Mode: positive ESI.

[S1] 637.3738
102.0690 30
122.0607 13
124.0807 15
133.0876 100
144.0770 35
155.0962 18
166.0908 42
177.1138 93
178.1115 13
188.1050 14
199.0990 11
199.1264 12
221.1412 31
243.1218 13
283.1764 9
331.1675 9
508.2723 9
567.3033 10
By mass alone: 122.0607 C7H8NO+. It comes off at 5.1 min.

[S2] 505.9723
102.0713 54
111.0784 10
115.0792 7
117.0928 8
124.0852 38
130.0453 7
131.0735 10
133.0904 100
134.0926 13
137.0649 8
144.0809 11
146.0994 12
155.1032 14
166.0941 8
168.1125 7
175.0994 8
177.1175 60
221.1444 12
By mass alone: 144.0809 C10H10N+. It comes off at 5.3 min.

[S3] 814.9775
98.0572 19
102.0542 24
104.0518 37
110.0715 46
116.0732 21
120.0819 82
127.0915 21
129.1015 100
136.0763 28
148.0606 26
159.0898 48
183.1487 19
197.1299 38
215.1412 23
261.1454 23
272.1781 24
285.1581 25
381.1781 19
By mass alone: 136.0763 C8H10NO+, 102.0542 C4H8NO2+. It comes off at 6.1 min.

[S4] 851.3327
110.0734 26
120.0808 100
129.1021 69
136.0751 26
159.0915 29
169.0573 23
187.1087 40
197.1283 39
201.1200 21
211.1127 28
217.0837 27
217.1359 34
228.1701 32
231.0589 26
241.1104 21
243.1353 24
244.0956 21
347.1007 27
By mass alone: 120.0808 C8H10N+. It comes off at 6.5 min.

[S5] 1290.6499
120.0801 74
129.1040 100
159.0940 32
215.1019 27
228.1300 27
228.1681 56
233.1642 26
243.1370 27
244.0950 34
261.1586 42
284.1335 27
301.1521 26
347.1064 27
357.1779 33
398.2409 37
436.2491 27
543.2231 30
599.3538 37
Best ion formula, uncertain: C58H92N13O20+. It comes off at 6.5 min.
Peak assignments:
- 243.1370 C16H19O2+
- 233.1642 C14H21N2O+
- 120.0801 C8H10N+

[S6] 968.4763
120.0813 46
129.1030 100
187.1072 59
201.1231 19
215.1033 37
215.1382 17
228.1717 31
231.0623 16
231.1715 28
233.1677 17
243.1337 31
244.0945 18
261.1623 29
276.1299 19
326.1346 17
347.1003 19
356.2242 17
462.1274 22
By mass alone: 129.1030 C6H13N2O+, 120.0813 C8H10N+. It comes off at 6.6 min.

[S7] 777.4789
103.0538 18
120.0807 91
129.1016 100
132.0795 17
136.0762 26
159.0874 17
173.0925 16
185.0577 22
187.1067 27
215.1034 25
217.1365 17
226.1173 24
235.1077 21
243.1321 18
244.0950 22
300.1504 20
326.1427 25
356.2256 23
By mass alone: 136.0762 C8H10NO+, 120.0807 C8H10N+, 103.0538 C8H7+. It comes off at 6.6 min.

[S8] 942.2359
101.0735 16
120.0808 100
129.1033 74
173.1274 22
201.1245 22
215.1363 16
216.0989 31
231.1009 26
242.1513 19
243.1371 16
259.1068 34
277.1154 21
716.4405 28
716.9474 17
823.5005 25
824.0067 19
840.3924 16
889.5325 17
By mass alone: 120.0808 C8H10N+. It comes off at 6.6 min.

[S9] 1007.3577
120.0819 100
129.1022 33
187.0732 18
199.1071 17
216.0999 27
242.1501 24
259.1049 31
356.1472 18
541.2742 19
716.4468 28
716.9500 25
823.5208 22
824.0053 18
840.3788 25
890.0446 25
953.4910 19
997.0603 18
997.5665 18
No confident match or formula. It comes off at 6.6 min.

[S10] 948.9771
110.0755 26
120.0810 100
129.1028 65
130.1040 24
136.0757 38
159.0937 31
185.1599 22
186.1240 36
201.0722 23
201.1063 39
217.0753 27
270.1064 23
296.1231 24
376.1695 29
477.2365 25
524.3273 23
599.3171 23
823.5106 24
By mass alone: 129.1028 C6H13N2O+, 120.0810 C8H10N+. It comes off at 6.6 min.

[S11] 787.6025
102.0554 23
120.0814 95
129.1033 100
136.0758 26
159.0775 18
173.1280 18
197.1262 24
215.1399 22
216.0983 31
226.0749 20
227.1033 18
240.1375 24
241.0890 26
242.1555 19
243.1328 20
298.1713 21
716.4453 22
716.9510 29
By mass alone: 120.0814 C8H10N+, 102.0554 C4H8NO2+. It comes off at 6.6 min.

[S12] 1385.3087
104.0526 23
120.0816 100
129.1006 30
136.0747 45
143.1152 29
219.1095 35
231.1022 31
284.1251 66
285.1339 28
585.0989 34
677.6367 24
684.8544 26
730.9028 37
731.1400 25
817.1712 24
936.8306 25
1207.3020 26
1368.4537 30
By mass alone: 120.0816 C8H10N+. It comes off at 6.6 min.

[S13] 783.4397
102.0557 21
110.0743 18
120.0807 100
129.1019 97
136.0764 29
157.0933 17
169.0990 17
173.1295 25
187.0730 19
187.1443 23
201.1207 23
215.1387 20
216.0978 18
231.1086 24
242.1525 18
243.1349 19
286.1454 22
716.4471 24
By mass alone: 136.0764 C8H10NO+, 120.0807 C8H10N+, 102.0557 C4H8NO2+. It comes off at 6.7 min.

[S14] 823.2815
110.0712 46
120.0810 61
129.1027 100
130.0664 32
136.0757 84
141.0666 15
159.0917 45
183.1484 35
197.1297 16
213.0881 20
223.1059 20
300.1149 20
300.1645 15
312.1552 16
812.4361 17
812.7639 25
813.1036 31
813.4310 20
By mass alone: 129.1027 C6H13N2O+, 120.0810 C8H10N+. It comes off at 6.7 min.

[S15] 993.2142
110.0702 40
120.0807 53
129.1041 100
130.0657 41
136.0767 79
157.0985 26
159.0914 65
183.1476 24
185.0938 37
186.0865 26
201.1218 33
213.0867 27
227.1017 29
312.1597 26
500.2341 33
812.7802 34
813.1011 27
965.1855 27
Precursor loses C2H4 to 965.1855. By mass alone: 130.0657 C9H8N+, 120.0807 C8H10N+. It comes off at 6.7 min.

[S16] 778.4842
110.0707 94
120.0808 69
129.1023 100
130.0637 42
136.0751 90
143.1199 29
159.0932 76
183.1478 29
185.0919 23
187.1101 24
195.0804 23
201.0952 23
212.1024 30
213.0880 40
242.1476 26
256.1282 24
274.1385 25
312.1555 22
By mass alone: 120.0808 C8H10N+. It comes off at 6.8 min.

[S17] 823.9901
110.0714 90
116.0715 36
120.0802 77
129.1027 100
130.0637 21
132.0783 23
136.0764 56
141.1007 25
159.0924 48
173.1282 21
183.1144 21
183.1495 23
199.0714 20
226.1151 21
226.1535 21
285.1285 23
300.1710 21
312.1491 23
By mass alone: 136.0764 C8H10NO+, 129.1027 C6H13N2O+, 120.0802 C8H10N+, 116.0715 C5H10NO2+. It comes off at 6.8 min.

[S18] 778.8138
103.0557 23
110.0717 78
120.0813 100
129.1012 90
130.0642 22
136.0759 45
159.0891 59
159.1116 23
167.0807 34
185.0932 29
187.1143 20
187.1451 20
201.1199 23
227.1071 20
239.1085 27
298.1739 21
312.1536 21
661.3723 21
By mass alone: 120.0813 C8H10N+. It comes off at 6.8 min.

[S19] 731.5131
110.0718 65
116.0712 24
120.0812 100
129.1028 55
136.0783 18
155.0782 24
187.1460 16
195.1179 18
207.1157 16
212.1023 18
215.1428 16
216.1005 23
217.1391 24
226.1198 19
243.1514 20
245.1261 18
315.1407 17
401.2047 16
By mass alone: 129.1028 C6H13N2O+, 120.0812 C8H10N+, 116.0712 C5H10NO2+. It comes off at 6.8 min.

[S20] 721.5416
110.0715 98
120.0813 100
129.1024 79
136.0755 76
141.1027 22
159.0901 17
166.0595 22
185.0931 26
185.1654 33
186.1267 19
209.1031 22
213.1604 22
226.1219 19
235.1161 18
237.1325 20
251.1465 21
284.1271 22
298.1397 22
By mass alone: 141.1027 C7H13N2O+, 120.0813 C8H10N+. It comes off at 6.8 min.

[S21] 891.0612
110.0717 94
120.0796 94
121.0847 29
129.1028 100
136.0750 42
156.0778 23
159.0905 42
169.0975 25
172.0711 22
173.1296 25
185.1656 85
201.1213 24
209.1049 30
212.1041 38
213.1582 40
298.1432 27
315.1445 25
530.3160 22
By mass alone: 129.1028 C6H13N2O+. It comes off at 6.8 min.

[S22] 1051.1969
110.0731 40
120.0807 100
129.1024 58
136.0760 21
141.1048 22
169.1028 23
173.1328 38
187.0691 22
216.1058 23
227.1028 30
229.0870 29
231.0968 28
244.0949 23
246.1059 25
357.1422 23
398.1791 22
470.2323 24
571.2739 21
By mass alone: 173.1328 C13H17+, 120.0807 C8H10N+. It comes off at 6.8 min.

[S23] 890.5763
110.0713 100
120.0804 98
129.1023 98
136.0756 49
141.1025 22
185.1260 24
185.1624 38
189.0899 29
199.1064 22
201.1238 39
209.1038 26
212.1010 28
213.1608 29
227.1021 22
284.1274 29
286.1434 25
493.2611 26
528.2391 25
By mass alone: 120.0804 C8H10N+. It comes off at 6.8 min.

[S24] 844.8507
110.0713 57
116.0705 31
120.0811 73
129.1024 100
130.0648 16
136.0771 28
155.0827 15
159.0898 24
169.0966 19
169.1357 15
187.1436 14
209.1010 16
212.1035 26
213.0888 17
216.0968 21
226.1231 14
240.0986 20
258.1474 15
By mass alone: 130.0648 C9H8N+, 120.0811 C8H10N+, 116.0705 C5H10NO2+. It comes off at 6.8 min.

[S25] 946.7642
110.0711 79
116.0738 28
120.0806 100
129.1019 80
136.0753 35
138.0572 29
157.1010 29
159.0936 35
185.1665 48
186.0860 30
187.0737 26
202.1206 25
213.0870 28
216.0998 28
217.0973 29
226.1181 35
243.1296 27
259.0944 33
By mass alone: 157.1010 C12H13+, 120.0806 C8H10N+. It comes off at 6.8 min.

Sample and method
Species: Homo sapiens
Acquired on: maXis
Material: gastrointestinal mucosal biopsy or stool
Method: aqueous extract, maXis
Study: Human dataset
Keywords: Human, Gastrointestinal tract
